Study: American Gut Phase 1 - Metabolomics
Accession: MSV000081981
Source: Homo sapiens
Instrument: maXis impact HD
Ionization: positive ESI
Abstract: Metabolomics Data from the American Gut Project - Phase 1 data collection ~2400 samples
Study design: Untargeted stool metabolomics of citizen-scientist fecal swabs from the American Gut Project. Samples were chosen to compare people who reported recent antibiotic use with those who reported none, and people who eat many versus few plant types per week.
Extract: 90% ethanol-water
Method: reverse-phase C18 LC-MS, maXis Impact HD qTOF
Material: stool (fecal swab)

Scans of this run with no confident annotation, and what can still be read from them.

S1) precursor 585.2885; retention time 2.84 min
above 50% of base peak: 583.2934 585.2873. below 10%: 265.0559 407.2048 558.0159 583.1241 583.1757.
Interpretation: Best ion formula, uncertain: C24H50KO13+. This scan alone may not settle the call.

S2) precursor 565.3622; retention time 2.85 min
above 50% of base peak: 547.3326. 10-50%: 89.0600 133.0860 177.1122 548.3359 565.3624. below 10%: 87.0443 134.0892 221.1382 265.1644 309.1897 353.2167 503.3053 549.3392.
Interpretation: Tentative formulas, best first: C26H53N4O7S+, score 0.18. Fragments with one fitting formula: 89.0600 C4H9O2+. Possible markers: 89.0600 (polyethylene glycol unit).

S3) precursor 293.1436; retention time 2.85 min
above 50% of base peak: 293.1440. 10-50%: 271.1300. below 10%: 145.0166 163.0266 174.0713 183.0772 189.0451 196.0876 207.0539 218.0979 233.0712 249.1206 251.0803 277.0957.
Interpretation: Probably not a sample metabolite as such: calcium adduct ion, CaC15H25O3+. Confidence 0.55.

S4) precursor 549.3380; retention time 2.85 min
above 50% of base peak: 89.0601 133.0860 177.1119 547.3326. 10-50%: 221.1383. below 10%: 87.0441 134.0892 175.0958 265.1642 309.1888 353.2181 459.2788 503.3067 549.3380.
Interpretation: Fragments with one fitting formula: 89.0601 C4H9O2+, 87.0441 C4H7O2+. Possible markers: 89.0601 (polyethylene glycol unit).

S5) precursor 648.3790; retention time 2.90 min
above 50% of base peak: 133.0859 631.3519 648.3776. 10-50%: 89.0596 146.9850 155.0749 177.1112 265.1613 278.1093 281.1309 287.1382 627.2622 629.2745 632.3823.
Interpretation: Composition C28H58NO15+; not identified further. This scan alone may not settle the call.

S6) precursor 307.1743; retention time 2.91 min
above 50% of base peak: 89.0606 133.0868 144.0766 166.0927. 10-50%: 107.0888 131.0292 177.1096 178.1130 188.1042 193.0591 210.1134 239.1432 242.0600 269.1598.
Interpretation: Fragments with one fitting formula: 144.0766 C5H10N3O2+, 89.0606 C4H9O2+. Possible markers: 89.0606 (polyethylene glycol unit).

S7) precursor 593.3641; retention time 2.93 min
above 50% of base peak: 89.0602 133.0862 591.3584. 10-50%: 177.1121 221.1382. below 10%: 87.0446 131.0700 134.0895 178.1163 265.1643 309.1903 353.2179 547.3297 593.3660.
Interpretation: Fragments with one fitting formula: 89.0602 C4H9O2+, 87.0446 C4H7O2+. Possible markers: 89.0602 (polyethylene glycol unit).

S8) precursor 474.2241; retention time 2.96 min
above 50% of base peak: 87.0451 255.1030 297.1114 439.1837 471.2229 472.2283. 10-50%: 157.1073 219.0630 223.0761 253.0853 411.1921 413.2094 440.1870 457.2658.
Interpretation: Best ion formula, uncertain: C24H32N3O7+. This scan alone may not settle the call. Confidence 0.55.
Peak formulas, by exact mass: 413.2094 = C23H29N2O5+ loss of CH3NO2; 411.1921 = C23H27N2O5+ loss of CH5NO2; 297.1114 = C18H17O4+; 255.1030 = C16H15O3+; 253.0853 = C16H13O3+; 223.0761 = C15H11O2+; 219.0630 = C10H9N3O3+•; 87.0451 = C4H7O2+
